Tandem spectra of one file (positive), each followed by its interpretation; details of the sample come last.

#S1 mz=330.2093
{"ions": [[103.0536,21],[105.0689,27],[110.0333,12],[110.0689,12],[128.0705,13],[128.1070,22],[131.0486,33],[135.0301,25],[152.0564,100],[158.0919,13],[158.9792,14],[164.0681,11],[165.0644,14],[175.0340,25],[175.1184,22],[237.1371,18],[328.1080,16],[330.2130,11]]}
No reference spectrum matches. No confident formula. Eluted at 122 s.

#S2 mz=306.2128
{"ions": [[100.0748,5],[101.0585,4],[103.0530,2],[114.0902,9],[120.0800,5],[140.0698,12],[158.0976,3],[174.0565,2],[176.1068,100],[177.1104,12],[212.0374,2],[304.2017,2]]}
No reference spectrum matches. Candidate ion formulas, none certain: C17H28N3O2+ (score 0.09, explains 76%). Eluted at 205 s.

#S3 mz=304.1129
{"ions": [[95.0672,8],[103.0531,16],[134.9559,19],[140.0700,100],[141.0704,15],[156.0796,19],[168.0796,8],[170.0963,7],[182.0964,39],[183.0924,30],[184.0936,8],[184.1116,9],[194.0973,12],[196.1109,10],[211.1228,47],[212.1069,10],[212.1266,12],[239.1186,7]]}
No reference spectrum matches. Candidate ion formulas, none certain: C13H23NO3PS+ (score 0.18, explains 91%). Eluted at 122 s.

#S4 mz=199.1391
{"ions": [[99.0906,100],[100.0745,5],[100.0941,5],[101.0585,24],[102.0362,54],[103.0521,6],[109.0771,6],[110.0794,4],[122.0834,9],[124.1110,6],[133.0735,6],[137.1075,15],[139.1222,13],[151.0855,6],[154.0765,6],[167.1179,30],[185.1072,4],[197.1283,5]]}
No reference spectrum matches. No confident formula. Eluted at 104 s.

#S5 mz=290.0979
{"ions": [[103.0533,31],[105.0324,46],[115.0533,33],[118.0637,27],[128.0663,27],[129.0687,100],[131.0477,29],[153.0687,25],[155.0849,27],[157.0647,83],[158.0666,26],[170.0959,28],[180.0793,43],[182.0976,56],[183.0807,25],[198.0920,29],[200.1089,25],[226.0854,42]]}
Likely calcium adduct ion: CaC18H18O+. Eluted at 124 s.

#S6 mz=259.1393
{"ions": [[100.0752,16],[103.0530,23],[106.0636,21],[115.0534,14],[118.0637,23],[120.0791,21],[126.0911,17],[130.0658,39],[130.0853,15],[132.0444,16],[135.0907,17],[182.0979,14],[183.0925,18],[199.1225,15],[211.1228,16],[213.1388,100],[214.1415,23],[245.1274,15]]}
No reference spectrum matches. Candidate ion formulas, none certain: C15H19N2O2+ (score 0.16, explains 90%). Eluted at 221 s.

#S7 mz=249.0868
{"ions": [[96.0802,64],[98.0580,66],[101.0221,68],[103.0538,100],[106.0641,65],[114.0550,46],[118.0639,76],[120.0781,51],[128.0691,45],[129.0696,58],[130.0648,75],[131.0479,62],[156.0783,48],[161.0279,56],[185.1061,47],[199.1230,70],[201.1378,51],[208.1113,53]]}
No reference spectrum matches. Candidate ion formulas, none certain: C12H13N2O4+ (score 0.18, explains 80%). Fragments with one fitting formula: 114.0550 C5H8NO2+. Eluted at 130 s.

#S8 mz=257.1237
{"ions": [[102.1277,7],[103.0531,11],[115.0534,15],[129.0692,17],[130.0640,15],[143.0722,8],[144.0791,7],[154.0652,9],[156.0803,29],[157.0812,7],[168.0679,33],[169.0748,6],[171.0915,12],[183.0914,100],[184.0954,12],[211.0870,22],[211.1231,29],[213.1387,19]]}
Tentative composition C15H17N2O2+. Eluted at 102 s.

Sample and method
Species: Photorhabdus or Xenorhabdus
Instrument: impact
Study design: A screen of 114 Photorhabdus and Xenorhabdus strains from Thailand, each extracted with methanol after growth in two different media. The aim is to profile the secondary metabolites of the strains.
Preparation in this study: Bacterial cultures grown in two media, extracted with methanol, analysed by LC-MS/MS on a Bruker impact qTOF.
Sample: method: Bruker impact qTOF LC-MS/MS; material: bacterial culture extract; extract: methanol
Study: PhotoXeno Thai screen
